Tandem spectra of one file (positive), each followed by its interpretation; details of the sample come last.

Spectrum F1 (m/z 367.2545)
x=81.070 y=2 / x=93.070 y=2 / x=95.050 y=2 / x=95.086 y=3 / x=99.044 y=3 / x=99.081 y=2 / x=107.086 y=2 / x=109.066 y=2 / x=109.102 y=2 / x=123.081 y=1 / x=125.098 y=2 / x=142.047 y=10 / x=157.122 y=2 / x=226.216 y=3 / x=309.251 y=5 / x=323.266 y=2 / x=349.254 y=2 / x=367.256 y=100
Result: Ion C18H36N2NaO4+, likely [M+Na]+ of C18H36N2O4; structure open. Retention time: 4.2 min.
Chance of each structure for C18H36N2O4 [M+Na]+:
CCCCCCCCCCCC(=O)NCCN(CCO)CC(=O)O, p=45%
not listed, p=55%
Assigned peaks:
81.070: C6H9+
93.070: C7H9+
95.050: C6H7O+
95.086: C7H11+
99.044: C5H7O2+
99.081: C6H11O+
107.086: C8H11+
109.102: C8H13+
123.081: C8H11O+
142.047: C4H9NNaO3+
157.122: C9H17O2+
226.216: C14H28NO+
309.251: C16H34N2NaO2+ (loss of C2H2O2)
323.266: C17H36N2NaO2+ (loss of CO2)
367.256: C18H36N2NaO4+ precursor

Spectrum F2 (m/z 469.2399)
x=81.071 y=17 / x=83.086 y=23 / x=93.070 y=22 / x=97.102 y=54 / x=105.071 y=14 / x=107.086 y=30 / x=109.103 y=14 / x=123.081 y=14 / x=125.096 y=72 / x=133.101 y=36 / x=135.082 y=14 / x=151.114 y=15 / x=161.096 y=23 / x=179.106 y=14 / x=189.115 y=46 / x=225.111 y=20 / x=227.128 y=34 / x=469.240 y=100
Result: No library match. Formula: undetermined. Small ions: 133.101 C10H13+, 125.096 C8H13O+, 123.081 C8H11O+, 107.086 C8H11+, 97.102 C7H13+, 93.070 C7H9+, 83.086 C6H11+. Retention time: 4.2 min.

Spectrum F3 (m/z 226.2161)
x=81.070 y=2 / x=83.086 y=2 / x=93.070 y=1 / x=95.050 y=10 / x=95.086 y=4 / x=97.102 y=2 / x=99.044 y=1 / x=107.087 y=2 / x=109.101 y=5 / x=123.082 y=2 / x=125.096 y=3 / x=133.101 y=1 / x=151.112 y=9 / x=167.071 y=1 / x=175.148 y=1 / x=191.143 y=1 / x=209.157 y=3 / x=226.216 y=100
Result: Ion formula probably C14H28NO+. The call may need more than this one scan. Retention time: 4.2 min.
Assigned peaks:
81.070: C6H9+
83.086: C6H11+
93.070: C7H9+
95.050: C6H7O+
95.086: C7H11+
97.102: C7H13+
109.101: C8H13+
125.096: C8H13O+
226.216: C14H28NO+ precursor

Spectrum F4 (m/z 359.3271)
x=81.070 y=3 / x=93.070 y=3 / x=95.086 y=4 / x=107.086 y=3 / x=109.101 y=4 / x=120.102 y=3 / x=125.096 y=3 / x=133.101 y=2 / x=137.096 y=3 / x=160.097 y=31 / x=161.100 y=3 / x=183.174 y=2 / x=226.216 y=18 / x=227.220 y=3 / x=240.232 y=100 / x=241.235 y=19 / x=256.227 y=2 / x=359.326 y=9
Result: Likely CCCCCCCCCCCC(=O)NCCC[N+](C)(C)CC(O)CO or a close isomer (C20H43N2O3, [M]+). Class: Fatty Acyls. Retention time: 4.2 min.
Chance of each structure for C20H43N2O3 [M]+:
CCCCCCCCCCCC(=O)NCCC[N+](C)(C)CC(O)CO, p=72%
not listed, p=28%
Assigned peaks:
160.097: C7H14NO3+
226.216: C14H28NO+
240.232: C15H30NO+
359.326: C20H43N2O3+ precursor

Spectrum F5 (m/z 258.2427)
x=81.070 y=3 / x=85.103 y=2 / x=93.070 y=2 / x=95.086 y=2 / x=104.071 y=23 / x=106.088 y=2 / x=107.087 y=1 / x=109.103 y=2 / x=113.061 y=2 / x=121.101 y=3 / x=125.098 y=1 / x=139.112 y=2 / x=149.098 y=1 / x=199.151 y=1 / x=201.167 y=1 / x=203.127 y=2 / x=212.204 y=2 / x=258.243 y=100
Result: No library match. Ranked ion formulas (unconfirmed): C15H32NO2+, score 0.58. If right, neutral C15H31NO2, [M+H]+. If C15H32NO2+: fragments: 139.112 C9H15O+, 121.101 C9H13+, 104.071 C4H10NO2+, 95.086 C7H11+, 93.070 C7H9+, 81.070 C6H9+. Retention time: 4.2 min.

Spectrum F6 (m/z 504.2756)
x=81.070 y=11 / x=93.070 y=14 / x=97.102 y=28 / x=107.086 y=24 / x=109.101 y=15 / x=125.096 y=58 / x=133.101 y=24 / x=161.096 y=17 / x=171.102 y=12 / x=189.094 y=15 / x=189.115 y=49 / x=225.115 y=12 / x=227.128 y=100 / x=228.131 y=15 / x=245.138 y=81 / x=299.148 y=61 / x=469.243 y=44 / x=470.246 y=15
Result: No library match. Formula: undetermined. Small ions: 133.101 C10H13+, 125.096 C8H13O+, 109.101 C8H13+, 107.086 C8H11+, 97.102 C7H13+, 93.070 C7H9+, 81.070 C6H9+. Retention time: 4.2 min.

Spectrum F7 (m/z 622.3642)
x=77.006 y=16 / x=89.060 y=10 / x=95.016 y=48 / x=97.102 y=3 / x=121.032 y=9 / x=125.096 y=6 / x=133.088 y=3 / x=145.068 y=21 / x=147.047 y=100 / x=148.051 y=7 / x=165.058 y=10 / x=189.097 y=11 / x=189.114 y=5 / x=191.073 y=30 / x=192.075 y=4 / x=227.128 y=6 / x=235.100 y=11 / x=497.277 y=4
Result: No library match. Formula: undetermined. Small ions: 125.096 C8H13O+, 89.060 C4H9O2+. Retention time: 4.2 min.

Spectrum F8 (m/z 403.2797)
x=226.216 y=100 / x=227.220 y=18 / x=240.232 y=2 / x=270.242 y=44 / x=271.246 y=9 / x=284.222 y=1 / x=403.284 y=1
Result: Ion formula probably C20H39N2O6+. Class: Carboxylic acids and derivatives. Retention time: 4.2 min.
Chance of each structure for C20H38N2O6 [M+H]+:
CCCCCCCCCCCC(=O)N(CCO)CCN(CC(=O)O)CC(=O)O, p=28%
CCCCCCCCCCCC(=O)NCCN(CCOCC(=O)O)CC(=O)O, p=10%
not listed, p=62%
Assigned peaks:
226.216: C14H28NO+
270.242: C16H32NO2+
403.284: C20H39N2O6+ precursor

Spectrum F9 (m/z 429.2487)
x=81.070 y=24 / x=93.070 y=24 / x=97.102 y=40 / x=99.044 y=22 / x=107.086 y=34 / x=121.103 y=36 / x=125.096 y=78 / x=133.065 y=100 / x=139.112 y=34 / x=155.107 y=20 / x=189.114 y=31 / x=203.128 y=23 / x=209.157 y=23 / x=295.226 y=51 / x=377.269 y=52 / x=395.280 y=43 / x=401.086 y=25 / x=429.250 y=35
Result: Ion formula C22H37O8+; adduct and structure open. A better scan would help confirm this. Retention time: 4.2 min.
Assigned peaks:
81.070: C6H9+
93.070: C7H9+
97.102: C7H13+
99.044: C5H7O2+
107.086: C8H11+
125.096: C8H13O+
133.065: C9H9O+
139.112: C9H15O+
155.107: C9H15O2+
203.128: C10H19O4+
295.226: C18H31O3+
429.250: C22H37O8+ precursor

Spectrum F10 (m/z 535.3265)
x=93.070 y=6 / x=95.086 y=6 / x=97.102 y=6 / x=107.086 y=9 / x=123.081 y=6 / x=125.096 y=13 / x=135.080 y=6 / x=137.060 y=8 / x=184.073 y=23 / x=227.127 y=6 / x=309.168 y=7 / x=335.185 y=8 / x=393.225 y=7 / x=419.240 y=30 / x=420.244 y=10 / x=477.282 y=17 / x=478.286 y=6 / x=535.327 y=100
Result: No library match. Formula: undetermined. Small ions: 125.096 C8H13O+, 123.081 C8H11O+, 107.086 C8H11+, 97.102 C7H13+, 95.086 C7H11+, 93.070 C7H9+. Retention time: 4.2 min.

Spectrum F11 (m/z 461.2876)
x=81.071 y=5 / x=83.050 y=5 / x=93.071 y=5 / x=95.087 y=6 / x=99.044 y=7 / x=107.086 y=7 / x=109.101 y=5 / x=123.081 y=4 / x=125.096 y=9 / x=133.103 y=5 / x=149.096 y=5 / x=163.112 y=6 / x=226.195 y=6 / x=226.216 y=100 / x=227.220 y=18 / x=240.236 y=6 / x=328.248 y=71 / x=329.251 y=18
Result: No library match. Formula: undetermined. Small ions: 163.112 C11H15O+, 125.096 C8H13O+, 107.086 C8H11+, 99.044 C5H7O2+, 83.050 C5H7O+, 81.071 C6H9+. Retention time: 4.3 min.

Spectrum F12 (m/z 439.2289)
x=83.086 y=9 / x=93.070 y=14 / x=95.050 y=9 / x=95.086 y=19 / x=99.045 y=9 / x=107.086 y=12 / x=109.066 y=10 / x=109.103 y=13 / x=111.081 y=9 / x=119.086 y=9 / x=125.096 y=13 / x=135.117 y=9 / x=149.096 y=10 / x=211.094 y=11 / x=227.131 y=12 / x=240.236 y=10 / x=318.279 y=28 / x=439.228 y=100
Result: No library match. Formula: undetermined. Small ions: 149.096 C10H13O+, 135.117 C10H15+, 125.096 C8H13O+, 119.086 C9H11+, 111.081 C7H11O+, 107.086 C8H11+, 99.045 C5H7O2+, 95.086 C7H11+, 95.050 C6H7O+, 93.070 C7H9+, 83.086 C6H11+. Retention time: 4.3 min.

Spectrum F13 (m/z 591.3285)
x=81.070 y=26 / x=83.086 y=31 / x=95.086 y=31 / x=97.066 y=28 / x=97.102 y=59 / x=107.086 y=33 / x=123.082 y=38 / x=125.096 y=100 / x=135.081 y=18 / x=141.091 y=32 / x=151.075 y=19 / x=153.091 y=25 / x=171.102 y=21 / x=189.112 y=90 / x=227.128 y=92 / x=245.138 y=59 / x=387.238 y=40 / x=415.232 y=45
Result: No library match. Ranked ion formulas (unconfirmed): C31H47N2O9+, score 0.10. Small ions: 141.091 C8H13O2+, 135.081 C9H11O+, 125.096 C8H13O+, 107.086 C8H11+, 97.102 C7H13+, 95.086 C7H11+, 83.086 C6H11+, 81.070 C6H9+. Retention time: 4.3 min.

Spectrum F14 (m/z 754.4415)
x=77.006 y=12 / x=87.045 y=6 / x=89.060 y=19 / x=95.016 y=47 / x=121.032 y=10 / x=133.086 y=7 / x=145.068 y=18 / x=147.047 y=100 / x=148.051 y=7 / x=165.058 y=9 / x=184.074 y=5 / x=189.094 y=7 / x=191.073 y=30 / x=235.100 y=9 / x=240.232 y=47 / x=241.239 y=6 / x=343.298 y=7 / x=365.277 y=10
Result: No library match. Formula: undetermined. Small ions: 133.086 C6H13O3+, 89.060 C4H9O2+, 87.045 C4H7O2+. Often a marker: 89.060 (polyethylene glycol unit); isomers are possible. Retention time: 4.3 min.

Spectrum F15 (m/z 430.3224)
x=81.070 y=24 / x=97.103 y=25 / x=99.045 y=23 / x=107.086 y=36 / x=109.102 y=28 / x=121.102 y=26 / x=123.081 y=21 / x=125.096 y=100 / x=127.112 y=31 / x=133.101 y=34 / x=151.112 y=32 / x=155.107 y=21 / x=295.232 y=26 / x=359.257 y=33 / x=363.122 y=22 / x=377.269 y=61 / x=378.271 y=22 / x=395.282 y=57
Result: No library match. Formula: undetermined. Small ions: 155.107 C9H15O2+, 133.101 C10H13+, 127.112 C8H15O+, 125.096 C8H13O+, 123.081 C8H11O+, 121.102 C9H13+, 109.102 C8H13+, 107.086 C8H11+, 81.070 C6H9+. Retention time: 4.3 min.

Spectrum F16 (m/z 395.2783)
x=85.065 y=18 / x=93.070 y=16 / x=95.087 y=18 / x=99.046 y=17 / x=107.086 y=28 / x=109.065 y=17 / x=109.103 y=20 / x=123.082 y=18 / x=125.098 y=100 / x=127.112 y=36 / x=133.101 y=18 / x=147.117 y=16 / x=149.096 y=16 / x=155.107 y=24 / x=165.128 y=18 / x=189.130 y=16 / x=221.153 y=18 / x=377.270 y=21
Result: Ion formula C23H39O5+; adduct and structure open. Retention time: 4.3 min.

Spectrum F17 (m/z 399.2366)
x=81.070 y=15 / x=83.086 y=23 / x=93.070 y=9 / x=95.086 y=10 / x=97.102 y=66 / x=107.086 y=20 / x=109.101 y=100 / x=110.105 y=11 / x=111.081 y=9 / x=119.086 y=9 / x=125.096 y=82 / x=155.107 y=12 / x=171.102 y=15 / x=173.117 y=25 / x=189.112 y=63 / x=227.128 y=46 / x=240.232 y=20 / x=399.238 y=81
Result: Ion C21H35O7+, likely [M+H]+ of C21H34O7; structure open. Retention time: 4.3 min.
Assigned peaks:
81.070: C6H9+
83.086: C6H11+
93.070: C7H9+
95.086: C7H11+
97.102: C7H13+
107.086: C8H11+
109.101: C8H13+
111.081: C7H11O+
119.086: C9H11+
125.096: C8H13O+
155.107: C9H15O2+
171.102: C9H15O3+
173.117: C9H17O3+
189.112: C9H17O4+
227.128: C12H19O4+
399.238: C21H35O7+ precursor

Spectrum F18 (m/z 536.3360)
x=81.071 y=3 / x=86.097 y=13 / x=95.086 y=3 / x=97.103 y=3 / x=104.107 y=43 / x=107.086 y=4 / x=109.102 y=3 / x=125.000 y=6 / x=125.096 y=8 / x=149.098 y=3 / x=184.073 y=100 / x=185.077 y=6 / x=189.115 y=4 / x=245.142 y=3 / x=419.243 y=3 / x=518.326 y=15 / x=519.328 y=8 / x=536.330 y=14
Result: Tentatively the lipid LPC 18:2;O (C26H50NO8P, [M+H]+). Retention time: 4.3 min.
Assigned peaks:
86.097: C5H12N+
104.107: C5H14NO+
125.000: C2H6O4P+
125.096: C8H13O+
184.073: C5H15NO4P+
518.326: C26H49NO7P+ (loss of H2O)
536.330: C26H51NO8P+ precursor

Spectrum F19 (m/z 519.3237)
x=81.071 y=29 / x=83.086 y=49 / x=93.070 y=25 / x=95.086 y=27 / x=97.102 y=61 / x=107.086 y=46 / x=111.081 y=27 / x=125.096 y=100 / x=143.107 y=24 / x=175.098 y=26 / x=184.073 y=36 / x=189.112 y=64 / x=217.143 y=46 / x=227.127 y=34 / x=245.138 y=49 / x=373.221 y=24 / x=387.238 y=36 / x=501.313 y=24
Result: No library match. Formula: undetermined. Losses from the precursor: H2O to 501.313. Small ions: 143.107 C8H15O2+, 125.096 C8H13O+, 111.081 C7H11O+, 107.086 C8H11+, 97.102 C7H13+, 95.086 C7H11+, 93.070 C7H9+, 83.086 C6H11+, 81.071 C6H9+. Retention time: 4.3 min.

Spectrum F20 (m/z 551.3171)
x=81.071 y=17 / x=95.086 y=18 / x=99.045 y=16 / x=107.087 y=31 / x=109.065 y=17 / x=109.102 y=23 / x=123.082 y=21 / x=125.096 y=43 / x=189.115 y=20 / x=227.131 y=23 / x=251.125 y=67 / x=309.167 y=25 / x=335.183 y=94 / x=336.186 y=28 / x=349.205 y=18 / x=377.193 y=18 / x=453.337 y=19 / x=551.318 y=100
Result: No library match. Formula: undetermined. Small ions: 125.096 C8H13O+, 109.102 C8H13+, 109.065 C7H9O+, 99.045 C5H7O2+, 95.086 C7H11+. Retention time: 4.3 min.

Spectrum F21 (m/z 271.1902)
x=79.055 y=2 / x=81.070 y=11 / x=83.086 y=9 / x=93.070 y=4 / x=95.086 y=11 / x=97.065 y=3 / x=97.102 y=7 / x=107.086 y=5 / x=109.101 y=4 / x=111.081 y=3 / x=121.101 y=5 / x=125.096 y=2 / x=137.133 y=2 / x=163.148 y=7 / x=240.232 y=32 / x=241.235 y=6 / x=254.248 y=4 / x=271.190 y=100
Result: Ion formula C15H27O4+; adduct and structure open. Retention time: 4.4 min.
Assigned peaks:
79.055: C6H7+
81.070: C6H9+
83.086: C6H11+
93.070: C7H9+
95.086: C7H11+
97.065: C6H9O+
97.102: C7H13+
107.086: C8H11+
109.101: C8H13+
111.081: C7H11O+
121.101: C9H13+
125.096: C8H13O+
137.133: C10H17+
163.148: C12H19+
271.190: C15H27O4+ precursor

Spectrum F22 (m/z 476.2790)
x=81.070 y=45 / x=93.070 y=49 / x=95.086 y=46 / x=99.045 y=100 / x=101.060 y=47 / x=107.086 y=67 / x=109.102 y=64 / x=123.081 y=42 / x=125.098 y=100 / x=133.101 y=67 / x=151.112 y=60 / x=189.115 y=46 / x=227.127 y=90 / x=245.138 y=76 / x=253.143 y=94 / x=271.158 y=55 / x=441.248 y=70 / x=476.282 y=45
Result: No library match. Formula: undetermined. Small ions: 133.101 C10H13+, 123.081 C8H11O+, 109.102 C8H13+, 107.086 C8H11+, 101.060 C5H9O2+, 99.045 C5H7O2+, 95.086 C7H11+, 93.070 C7H9+, 81.070 C6H9+. Retention time: 4.4 min.

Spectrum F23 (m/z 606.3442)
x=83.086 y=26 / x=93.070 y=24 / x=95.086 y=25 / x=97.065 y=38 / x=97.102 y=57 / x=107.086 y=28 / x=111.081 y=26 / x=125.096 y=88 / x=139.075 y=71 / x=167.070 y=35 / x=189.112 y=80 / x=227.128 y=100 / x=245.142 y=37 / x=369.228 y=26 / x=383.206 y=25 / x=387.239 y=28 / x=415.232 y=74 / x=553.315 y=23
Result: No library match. Ranked ion formulas (unconfirmed): C36H48NO7+, score 0.16. Small ions: 125.096 C8H13O+, 111.081 C7H11O+, 107.086 C8H11+, 97.102 C7H13+, 97.065 C6H9O+, 95.086 C7H11+, 93.070 C7H9+, 83.086 C6H11+. Retention time: 4.4 min.

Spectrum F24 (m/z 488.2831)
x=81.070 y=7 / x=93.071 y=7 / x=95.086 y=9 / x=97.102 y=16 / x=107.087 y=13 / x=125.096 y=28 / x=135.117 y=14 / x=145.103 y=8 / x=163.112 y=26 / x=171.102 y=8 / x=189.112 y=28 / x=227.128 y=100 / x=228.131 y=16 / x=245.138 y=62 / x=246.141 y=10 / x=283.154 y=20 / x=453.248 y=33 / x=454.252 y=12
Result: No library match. Formula: undetermined. Losses from the precursor: H2O + NH3 to 453.248. Small ions: 135.117 C10H15+, 125.096 C8H13O+, 97.102 C7H13+, 95.086 C7H11+, 81.070 C6H9+. Retention time: 4.4 min.

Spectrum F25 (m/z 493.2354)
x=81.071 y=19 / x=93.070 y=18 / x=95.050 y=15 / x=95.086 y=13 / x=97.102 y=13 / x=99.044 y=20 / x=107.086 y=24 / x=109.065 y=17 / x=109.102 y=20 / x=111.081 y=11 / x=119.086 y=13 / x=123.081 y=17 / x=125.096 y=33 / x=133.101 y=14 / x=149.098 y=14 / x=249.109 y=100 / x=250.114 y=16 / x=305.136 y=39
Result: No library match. Formula: undetermined. Small ions: 133.101 C10H13+, 125.096 C8H13O+, 123.081 C8H11O+, 119.086 C9H11+, 111.081 C7H11O+, 109.102 C8H13+, 109.065 C7H9O+, 107.086 C8H11+, 99.044 C5H7O2+, 97.102 C7H13+, 95.086 C7H11+, 95.050 C6H7O+, 93.070 C7H9+, 81.071 C6H9+. Retention time: 4.4 min.

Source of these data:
Organism: Homo sapiens
Mass spectrometer: Q Exactive
Preparation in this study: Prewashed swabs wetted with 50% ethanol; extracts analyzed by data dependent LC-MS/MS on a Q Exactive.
Sample: material: skin and surface swab; extract: 50% ethanol swab
Data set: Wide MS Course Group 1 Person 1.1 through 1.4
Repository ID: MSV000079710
